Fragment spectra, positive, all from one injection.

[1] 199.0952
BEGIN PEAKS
[86.0601, 36]
[93.0699, 14] = C7H9+
[95.0492, 48] = C6H7O+
[97.0285, 22] = C5H5O2+
[99.0441, 17] = C5H7O2+
[109.0649, 14] = C7H9O+ loss of C3H6O3
[123.0441, 18] = C7H7O2+ loss of C3H8O2
[128.9507, 14]
[135.0804, 16] = C9H11O+ loss of CH2O2 + H2O
[136.0756, 44]
[139.0754, 14] = C8H11O2+ loss of C2H4O2
[149.0235, 11]
[153.0910, 18] = C9H13O2+ loss of CH2O2
[163.0753, 14] = C10H11O2+ loss of 2 H2O
[164.0706, 100]
[171.0853, 11]
[181.0857, 16] = C10H13O3+ loss of H2O
[199.0948, 12] = C10H15O4+ precursor
END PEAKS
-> Ion C10H15O4+, likely [M+H]+ of C10H14O4; structure open. Observed at 1.0 min.

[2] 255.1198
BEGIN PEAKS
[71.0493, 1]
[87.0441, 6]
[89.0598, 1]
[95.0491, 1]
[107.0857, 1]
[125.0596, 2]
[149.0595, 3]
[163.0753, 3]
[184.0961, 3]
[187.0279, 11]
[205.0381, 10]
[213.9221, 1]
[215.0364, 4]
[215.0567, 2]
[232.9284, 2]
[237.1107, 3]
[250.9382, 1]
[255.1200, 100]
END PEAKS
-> Ion formula probably C11H20NaO5+. This scan alone may not settle the call. Observed at 1.1 min.

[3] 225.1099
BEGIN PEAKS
[107.0855, 1] = C8H11+
[123.0803, 2]
[125.0599, 3] = C7H9O2+
[155.9747, 2]
[165.0545, 2]
[165.0904, 1] = C10H13O2+ loss of H5NaO2
[182.0264, 1]
[182.0599, 2]
[183.0993, 14] = C8H16NaO3+ loss of C2H2O
[184.1028, 2]
[191.0651, 1]
[197.0653, 2]
[199.0643, 1]
[206.0694, 3]
[207.0983, 4] = C10H16NaO3+ loss of H2O
[207.1379, 2]
[217.0751, 1]
[225.1099, 100] = C10H18NaO4+ precursor
END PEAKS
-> Ion C10H18NaO4+, likely [M+Na]+ of C10H18O4; structure open. This scan alone may not settle the call. Observed at 1.1 min.

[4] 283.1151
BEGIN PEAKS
[81.0700, 2] = C6H9+
[87.0442, 2] = C4H7O2+
[89.0598, 39] = C4H9O2+
[95.0490, 2] = C6H7O+
[99.0440, 4] = C5H7O2+
[107.0857, 4] = C8H11+
[114.0914, 3]
[118.0462, 2]
[125.0960, 5]
[133.0860, 28] = C6H13O3+
[135.0801, 2] = C9H11O+
[137.0594, 2] = C8H9O2+
[165.0886, 5] = C8H14NaO2+
[171.0847, 4]
[177.1120, 2] = C8H17O4+
[239.1489, 41]
[265.1045, 4] = C12H18NaO5+ loss of H2O
[283.1147, 100] = C12H20NaO6+ precursor
END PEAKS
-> Composition C12H20NaO6+; not identified further. This scan alone may not settle the call. Observed at 1.1 min.

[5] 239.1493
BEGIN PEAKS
[59.0496, 18] = C3H7O+
[89.0598, 100] = C4H9O2+
[90.0630, 4]
[95.0494, 4]
[99.0441, 4]
[105.0336, 37] = C7H5O+
[111.0440, 4]
[133.0859, 40] = C6H13O3+
[134.0892, 3]
[161.0598, 4]
[163.0754, 33]
[164.0790, 4]
[177.1123, 5] = C8H17O4+ loss of C2H6O2
[195.1230, 4] = C8H19O5+ loss of C2H4O
[199.0638, 15]
[216.0542, 4]
[217.0749, 11]
[239.1474, 8] = C10H23O6+ precursor
END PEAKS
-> [M+H]+ of C10H22O6; probably pentaethylene glycol, OCCOCCOCCOCCOCCO or a near isomer. Likely class: Organooxygen compounds. Observed at 1.1 min.
Possible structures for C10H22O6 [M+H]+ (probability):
pentaethylene glycol, OCCOCCOCCOCCOCCO (44%)
other (56%)

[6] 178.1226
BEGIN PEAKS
[58.0656, 16] = C3H8N+
[73.0287, 5]
[81.0701, 10] = C6H9+ loss of C5H7NO
[91.0543, 12] = C7H7+ loss of C4H9NO
[95.0856, 6] = C7H11+ loss of C4H5NO
[97.0649, 10] = C6H9O+ loss of C5H7N
[99.0805, 19] = C6H11O+ loss of C5H5N
[105.0336, 12] = C7H5O+ loss of C4H11N
[118.0464, 6]
[119.0492, 44] = C8H7O+ loss of C3H9N
[123.0805, 5]
[128.9508, 15]
[135.9456, 6]
[136.0735, 7]
[141.0911, 6]
[146.9613, 9]
[147.0440, 10]
[178.1227, 100] = C11H16NO+ precursor
END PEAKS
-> [M]+ of C11H16NO; a weak lead is trimethyl(phenacyl)azanium, C[N+](C)(C)CC(=O)c1ccccc1 or something close to it. Observed at 1.2 min.
Possible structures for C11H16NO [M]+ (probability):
trimethyl(phenacyl)azanium, C[N+](C)(C)CC(=O)c1ccccc1 (48%)
other (52%)

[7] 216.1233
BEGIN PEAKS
[71.0494, 40] = C4H7O+
[81.0701, 50] = C6H9+
[84.9599, 96]
[93.0700, 44] = C7H9+
[95.0493, 90] = C6H7O+
[95.0855, 40] = C7H11+
[99.0442, 60] = C5H7O2+
[107.0858, 40] = C8H11+
[109.0649, 74] = C7H9O+
[111.0804, 81] = C7H11O+
[135.0801, 44] = C9H11O+ loss of CH7NO3
[139.0751, 44] = C8H11O2+ loss of C2H7NO2
[151.0756, 42] = C9H11O2+ loss of CH7NO2
[153.0912, 59] = C9H13O2+ loss of CH5NO2
[155.0703, 100] = C8H11O3+ loss of C2H7NO
[173.0809, 51] = C8H13O4+ loss of C2H5N
[181.0860, 81] = C10H13O3+ loss of H2O + NH3
[199.0962, 48] = C10H15O4+ loss of NH3
END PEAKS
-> Ion formula probably C10H18NO4+. Observed at 1.2 min.

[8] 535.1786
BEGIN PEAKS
[52.9947, 3]
[175.0363, 21] = C8H8NaO3+
[266.3320, 5]
[279.9142, 5]
[299.0613, 16] = C9H15O11+
[373.1240, 10] = C18H22NaO7+
[399.3316, 5]
[484.0352, 4]
[526.3134, 5]
[535.1780, 100] = C24H32NaO12+ precursor
END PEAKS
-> Ion formula probably C24H32NaO12+. This scan alone may not settle the call. Observed at 1.2 min.

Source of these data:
Organism: Homo sapiens
Mass spectrometer: Q Exactive
Time: day 2
Method: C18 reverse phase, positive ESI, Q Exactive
Material: arm skin swab
Extract: ethanol-water (9:1)
MassIVE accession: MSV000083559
